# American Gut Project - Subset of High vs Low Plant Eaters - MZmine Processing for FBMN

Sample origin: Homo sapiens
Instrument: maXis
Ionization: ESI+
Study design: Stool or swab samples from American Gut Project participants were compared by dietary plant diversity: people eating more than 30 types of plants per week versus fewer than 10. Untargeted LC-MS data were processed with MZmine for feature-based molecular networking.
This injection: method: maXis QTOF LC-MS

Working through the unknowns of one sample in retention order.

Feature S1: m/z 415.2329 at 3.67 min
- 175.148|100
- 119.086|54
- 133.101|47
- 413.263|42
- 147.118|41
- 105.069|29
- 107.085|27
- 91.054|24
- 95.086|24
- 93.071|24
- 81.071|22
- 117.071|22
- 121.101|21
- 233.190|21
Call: Likely formula C21H34O8 ([M+H]+, ion C21H35O8+). Estimated probability 0.86.

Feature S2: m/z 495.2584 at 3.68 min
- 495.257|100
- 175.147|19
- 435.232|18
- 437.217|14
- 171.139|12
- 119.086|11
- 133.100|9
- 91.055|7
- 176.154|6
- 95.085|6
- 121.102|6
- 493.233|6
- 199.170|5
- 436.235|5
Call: Likely formula C24H40O9 ([M+Na]+, ion C24H40NaO9+). A better scan would help confirm this. Estimated probability 0.84.

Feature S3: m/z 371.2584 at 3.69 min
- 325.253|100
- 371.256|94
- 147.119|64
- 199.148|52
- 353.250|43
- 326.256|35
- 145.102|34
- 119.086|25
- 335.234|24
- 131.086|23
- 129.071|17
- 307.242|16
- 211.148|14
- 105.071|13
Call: Losses from the precursor: H2O to 353.250, CH2O2 to 325.253. Small ions: 145.102 C11H13+, 131.086 C10H11+, 129.071 C10H9+, 119.086 C9H11+, 105.071 C8H9+. No formula scored well. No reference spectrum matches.

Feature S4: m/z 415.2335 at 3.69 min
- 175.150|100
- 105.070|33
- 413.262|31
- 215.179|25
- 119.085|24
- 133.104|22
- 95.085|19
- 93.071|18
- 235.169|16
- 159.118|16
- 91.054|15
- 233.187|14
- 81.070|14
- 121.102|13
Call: Fragments: 215.179 C16H23+, 105.070 C8H9+. Likely formula C21H34O8 ([M+H]+, ion C21H35O8+). Estimated probability 0.86.

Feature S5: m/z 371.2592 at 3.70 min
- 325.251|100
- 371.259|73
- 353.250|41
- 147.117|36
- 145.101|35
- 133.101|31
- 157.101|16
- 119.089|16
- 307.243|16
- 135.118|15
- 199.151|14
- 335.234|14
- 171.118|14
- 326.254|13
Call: Losses from the precursor: H2O to 353.250. Assigned ions: 353.250 C24H33O2+, 147.117 C11H15+. Ion formula C24H35O3+; adduct and structure open.

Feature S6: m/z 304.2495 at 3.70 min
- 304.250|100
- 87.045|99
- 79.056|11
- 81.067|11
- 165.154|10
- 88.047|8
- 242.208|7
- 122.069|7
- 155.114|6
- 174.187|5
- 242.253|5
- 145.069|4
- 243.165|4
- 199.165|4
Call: Best ion formula, uncertain: C16H34NO4+. A better scan would help confirm this. Estimated probability 0.79.

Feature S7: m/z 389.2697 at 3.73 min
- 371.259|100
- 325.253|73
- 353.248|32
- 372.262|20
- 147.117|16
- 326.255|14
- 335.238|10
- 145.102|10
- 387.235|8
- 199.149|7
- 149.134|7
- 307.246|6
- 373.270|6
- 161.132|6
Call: Assigned ions: 371.259 C24H35O3+, 353.248 C24H33O2+, 335.238 C24H31O+, 325.253 C23H33O+, 147.117 C11H15+, 145.102 C11H13+. Tentatively 3,12-Diketocholanic acid, CC(CCC(=O)O)C1CCC2C3CCC4CC(=O)CCC4(C)C3CC(=O)C12C or a related isomer (C24H36O4, [M+H]+). Class: Steroids and steroid derivatives. Estimated probability 0.51.
Possible structures for C24H36O4 [M+H]+ (probability): 32% 3,12-Diketocholanic acid, CC(CCC(=O)O)C1CCC2C3CCC4CC(=O)CCC4(C)C3CC(=O)C12C; 5% 7,12-Dioxo-5beta-cholan-24-oic acid, CC(CCC(=O)O)C1CCC2C3C(=O)CC4CCCCC4(C)C3CC(=O)C12C; 63% not listed

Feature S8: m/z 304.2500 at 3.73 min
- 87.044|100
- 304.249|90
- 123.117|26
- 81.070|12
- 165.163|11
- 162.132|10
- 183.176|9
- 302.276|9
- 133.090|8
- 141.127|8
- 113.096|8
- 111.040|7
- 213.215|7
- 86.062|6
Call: Best ion formula, uncertain: C16H34NO4+. A better scan would help confirm this. Estimated probability 0.74.

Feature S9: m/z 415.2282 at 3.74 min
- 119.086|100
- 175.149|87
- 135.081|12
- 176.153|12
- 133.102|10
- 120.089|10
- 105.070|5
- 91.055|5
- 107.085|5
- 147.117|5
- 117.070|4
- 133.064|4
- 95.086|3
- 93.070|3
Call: Small ions: 133.102 C10H13+, 119.086 C9H11+, 105.070 C8H9+, 91.055 C7H7+. No formula scored well. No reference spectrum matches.

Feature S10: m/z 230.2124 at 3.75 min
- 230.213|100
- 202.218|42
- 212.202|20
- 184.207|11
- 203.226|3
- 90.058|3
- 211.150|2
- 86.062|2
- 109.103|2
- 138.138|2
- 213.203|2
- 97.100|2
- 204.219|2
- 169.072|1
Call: Losses from the precursor: H2O to 212.202, CO to 202.218, CH2O2 to 184.207. Best ion formula, uncertain: C13H28NO2+. A better scan would help confirm this. Estimated probability 0.90.

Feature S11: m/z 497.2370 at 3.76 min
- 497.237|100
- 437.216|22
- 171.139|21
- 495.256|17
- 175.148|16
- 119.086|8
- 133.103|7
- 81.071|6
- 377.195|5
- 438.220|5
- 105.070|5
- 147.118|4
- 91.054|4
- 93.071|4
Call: Best ion formula, uncertain: C23H38NaO10+. Estimated probability 0.68.

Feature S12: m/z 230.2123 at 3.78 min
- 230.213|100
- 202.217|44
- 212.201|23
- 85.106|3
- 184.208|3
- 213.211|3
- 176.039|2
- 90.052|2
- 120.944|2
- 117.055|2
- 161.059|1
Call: Likely formula C13H27NO2 ([M+H]+, ion C13H28NO2+). A better scan would help confirm this. Estimated probability 0.79.

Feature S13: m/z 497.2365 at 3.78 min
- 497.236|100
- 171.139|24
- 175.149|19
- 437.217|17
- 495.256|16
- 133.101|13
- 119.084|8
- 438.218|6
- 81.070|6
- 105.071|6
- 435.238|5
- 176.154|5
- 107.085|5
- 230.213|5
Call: Losses from the precursor: C2H4O2 to 437.217. Main product ions: 175.149 C13H19+, 171.139 C10H19O2+, 133.101 C10H13+, 81.070 C6H9+. Best ion formula, uncertain: C23H38NaO10+. Estimated probability 0.68.

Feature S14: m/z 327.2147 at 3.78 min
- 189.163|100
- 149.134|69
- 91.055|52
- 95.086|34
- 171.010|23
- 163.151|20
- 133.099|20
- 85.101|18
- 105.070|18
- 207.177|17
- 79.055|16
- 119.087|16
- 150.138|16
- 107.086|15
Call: Best ion formula, uncertain: C18H31O5+. A better scan would help confirm this.

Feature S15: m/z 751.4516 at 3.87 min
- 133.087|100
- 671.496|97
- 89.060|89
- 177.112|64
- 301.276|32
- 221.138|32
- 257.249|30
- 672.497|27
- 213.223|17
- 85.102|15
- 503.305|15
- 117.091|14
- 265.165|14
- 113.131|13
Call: Losses from the precursor: SO3 to 671.496. Best ion formula, uncertain: C34H71O15S+. Estimated probability 0.70.
Possible structures for C34H70O15S [M+H]+ (probability): 30% CCCCCCCCCCCCOCCOCCOCCOCCOCCOCCOCCOCCOCCOCCOCCOS(=O)(=O)O; 70% not listed

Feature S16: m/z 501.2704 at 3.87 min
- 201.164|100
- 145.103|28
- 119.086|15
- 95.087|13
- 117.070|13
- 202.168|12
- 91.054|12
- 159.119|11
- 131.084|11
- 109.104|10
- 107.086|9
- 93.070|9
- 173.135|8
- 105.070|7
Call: Main product ions: 201.164 C15H21+, 145.103 C11H13+, 119.086 C9H11+. Likely formula C25H40O10 ([M+H]+, ion C25H41O10+). Estimated probability 0.81.

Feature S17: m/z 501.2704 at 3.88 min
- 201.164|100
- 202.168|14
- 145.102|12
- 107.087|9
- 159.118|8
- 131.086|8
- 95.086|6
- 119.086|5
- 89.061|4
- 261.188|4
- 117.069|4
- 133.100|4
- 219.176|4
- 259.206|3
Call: Fragments: 201.164 C15H21+, 145.102 C11H13+, 107.087 C8H11+. Best ion formula, uncertain: C25H41O10+. Estimated probability 0.88.

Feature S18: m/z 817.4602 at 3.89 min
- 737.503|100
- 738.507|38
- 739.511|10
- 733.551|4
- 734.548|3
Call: Tentatively CCCCCCCCCCCCOCCOCCOCCOCCOCCOCCOCCOCCOCCOCCOCCOCCOS(=O)(=O)O or a related isomer (C36H74O16S, [M+Na]+). This ion alone may not settle the call. Estimated probability 0.51.

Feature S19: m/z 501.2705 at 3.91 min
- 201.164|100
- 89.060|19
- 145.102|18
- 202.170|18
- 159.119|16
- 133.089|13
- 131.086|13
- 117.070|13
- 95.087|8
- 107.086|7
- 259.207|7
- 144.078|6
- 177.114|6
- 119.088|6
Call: Likely formula C25H40O10 ([M+H]+, ion C25H41O10+). Estimated probability 0.78.

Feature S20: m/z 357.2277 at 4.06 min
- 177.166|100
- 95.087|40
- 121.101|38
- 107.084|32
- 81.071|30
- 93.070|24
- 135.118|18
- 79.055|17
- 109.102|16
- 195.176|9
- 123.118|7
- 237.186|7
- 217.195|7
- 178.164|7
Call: Losses from the precursor: C6H12O6 to 177.166. Likely formula C19H32O6 ([M+H]+, ion C19H33O6+). Estimated probability 0.97.

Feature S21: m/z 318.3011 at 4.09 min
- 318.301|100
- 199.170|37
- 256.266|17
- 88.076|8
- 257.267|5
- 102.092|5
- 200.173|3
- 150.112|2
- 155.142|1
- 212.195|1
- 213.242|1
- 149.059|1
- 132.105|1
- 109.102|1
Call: Fragment formulas: 256.266 C16H34NO+, 150.112 C6H16NO3+, 102.092 C5H12NO+, 88.076 C4H10NO+. Best ion formula, uncertain: C18H40NO3+.

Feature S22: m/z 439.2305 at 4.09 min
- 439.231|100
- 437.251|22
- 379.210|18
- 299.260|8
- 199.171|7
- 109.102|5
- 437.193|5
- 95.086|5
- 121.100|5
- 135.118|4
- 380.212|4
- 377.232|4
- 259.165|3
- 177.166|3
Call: Losses from the precursor: C2H4O2 to 379.210. Fragment formulas: 379.210 C19H32NaO6+, 299.260 C18H35O3+. Likely formula C21H36O8 ([M+Na]+, ion C21H36NaO8+). Estimated probability 0.93.

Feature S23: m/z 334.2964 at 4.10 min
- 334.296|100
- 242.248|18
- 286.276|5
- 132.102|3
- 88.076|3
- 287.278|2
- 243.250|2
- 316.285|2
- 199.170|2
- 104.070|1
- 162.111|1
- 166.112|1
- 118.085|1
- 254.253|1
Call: Tentative formulas, best first: C18H40NO4+ (49% of fragment height). Top candidate: [M+H]+ of C18H39NO4. If C18H40NO4+: fragments: 316.285 C18H38NO3+, 286.276 C17H36NO2+, 242.248 C15H32NO+, 132.102 C6H14NO2+, 88.076 C4H10NO+. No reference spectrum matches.

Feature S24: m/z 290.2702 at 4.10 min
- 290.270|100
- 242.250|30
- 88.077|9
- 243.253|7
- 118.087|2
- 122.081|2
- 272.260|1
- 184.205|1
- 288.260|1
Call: Likely formula C16H35NO3 ([M+H]+, ion C16H36NO3+). Estimated probability 0.81.
Possible structures for C16H35NO3 [M+H]+ (probability): 46% N,N-bis(2-hydroxyethyl)dodecan-1-amine oxide, CCCCCCCCCCCC[N+]([O-])(CCO)CCO; 54% not listed

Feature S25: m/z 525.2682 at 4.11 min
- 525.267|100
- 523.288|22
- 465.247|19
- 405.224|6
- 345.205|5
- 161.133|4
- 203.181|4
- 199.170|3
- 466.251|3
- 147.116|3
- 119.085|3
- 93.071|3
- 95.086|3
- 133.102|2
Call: Losses from the precursor: C6H12O6 to 345.205. Small ions: 161.133 C12H17+, 133.102 C10H13+, 119.085 C9H11+, 95.086 C7H11+, 93.071 C7H9+. No formula scored well. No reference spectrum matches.

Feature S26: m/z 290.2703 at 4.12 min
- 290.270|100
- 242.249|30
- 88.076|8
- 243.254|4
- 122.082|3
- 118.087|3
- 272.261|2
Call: Best ion formula, uncertain: C16H36NO3+. Estimated probability 0.50.
Possible structures for C16H36NO3 [M]+ (probability): 43% dodecyl-hydroxy-bis(2-hydroxyethyl)azanium, CCCCCCCCCCCC[N+](O)(CCO)CCO; 57% not listed

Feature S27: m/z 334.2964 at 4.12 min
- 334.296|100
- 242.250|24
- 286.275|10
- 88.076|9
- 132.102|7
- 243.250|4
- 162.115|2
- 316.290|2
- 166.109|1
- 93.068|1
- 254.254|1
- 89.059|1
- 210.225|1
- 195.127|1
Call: Fragments: 286.275 C17H36NO2+, 242.250 C15H32NO+. Likely formula C18H39NO4 ([M+H]+, ion C18H40NO4+). Estimated probability 0.84.
Possible structures for C18H39NO4 [M+H]+ (probability): 12% CCCCCCCCCCCC[N+]([O-])(CCO)CCOCCO (in silico); 12% 3-[2,3-dihydroxypropyl(dodecyl)amino]propane-1,2-diol, CCCCCCCCCCCCN(CC(O)CO)CC(O)CO; 76% not listed

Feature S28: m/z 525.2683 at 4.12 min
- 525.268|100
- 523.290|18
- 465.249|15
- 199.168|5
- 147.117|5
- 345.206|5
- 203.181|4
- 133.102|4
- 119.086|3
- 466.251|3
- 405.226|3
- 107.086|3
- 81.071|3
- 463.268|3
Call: Losses from the precursor: C2H4O2 to 465.249, C6H12O6 to 345.206. Small ions: 147.117 C11H15+, 133.102 C10H13+, 119.086 C9H11+, 107.086 C8H11+, 81.071 C6H9+. No formula scored well. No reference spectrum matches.

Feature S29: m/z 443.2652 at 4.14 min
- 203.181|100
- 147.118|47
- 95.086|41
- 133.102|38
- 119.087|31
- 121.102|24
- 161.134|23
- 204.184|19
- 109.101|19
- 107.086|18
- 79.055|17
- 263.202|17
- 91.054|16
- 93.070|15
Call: Losses from the precursor: C6H12O6 to 263.202. Peaks explained: 203.181 C15H23+, 147.118 C11H15+, 95.086 C7H11+. Best ion formula, uncertain: C23H39O8+. Estimated probability 0.56.
Possible structures for C23H38O8 [M+H]+ (probability): 11% Cochliobolin E, CC(=O)OCC1C2C(COC3OC(CO)C(O)C(O)C3O)=C(C)C1(C)CCC2C(C)C; 89% not listed
